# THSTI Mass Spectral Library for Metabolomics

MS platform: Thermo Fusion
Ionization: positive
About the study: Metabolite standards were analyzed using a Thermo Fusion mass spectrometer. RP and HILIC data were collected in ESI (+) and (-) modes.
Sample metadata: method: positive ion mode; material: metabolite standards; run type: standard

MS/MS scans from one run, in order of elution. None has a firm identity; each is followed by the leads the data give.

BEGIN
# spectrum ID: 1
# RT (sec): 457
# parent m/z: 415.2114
* 119.0854;100 = C9H11+
* 148.8072;12
* 148.8158;12
* 148.8236;8
* 78.0529;7
* 146.1642;6
* 102.0801;6
* 272.8394;6
* 199.7808;6
* 124.0531;5
* 331.2554;5
END
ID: Best ion formula, uncertain: C22H32NaO6+.

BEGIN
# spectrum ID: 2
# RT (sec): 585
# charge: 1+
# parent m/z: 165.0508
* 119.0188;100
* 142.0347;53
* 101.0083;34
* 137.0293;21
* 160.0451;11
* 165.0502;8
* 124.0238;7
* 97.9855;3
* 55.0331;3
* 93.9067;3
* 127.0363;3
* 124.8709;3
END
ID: Probably not a sample metabolite as such: magnesium adduct ion, MgC6H9N2O2+.

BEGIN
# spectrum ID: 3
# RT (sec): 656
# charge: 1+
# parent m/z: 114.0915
* 114.0913;100 = C6H12NO+ precursor
* 79.0543;14 = C6H7+
* 96.0808;12 = C6H10N+
* 69.0698;6 = C5H9+
END
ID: [M+H]+ of C6H11NO, probably Caprolactam, OC1=NCCCCC1.
Chance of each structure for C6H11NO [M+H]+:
- Caprolactam, OC1=NCCCCC1: 70%
- other: 30%

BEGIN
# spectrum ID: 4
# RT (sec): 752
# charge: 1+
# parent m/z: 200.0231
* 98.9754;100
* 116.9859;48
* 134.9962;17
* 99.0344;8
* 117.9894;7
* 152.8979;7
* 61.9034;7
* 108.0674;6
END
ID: Reads as inorganic or metal-containing ion.

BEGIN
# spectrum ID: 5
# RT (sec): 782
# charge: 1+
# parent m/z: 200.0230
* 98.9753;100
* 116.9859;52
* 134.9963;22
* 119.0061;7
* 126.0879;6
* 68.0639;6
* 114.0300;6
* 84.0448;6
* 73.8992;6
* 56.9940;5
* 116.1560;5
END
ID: Reads as inorganic or metal-containing ion.

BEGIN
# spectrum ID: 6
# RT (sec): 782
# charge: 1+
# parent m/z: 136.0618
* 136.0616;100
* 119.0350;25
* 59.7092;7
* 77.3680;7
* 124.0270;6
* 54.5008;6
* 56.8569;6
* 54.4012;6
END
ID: Ion formula C5H6N5+; adduct and structure open. This scan alone may not settle the call.

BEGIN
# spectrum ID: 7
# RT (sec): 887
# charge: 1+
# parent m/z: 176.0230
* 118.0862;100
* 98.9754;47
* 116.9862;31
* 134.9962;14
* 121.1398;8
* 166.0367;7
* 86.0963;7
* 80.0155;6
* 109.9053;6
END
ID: Unassigned.

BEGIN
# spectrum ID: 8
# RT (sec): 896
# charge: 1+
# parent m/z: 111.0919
* 111.0917;100 = C6H11N2+ precursor
* 70.0651;27 = C4H8N+
* 71.3403;4
* 97.4016;4
* 57.5581;3
* 64.6578;3
END
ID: Ion formula C6H11N2+; adduct and structure open. This scan alone may not settle the call.
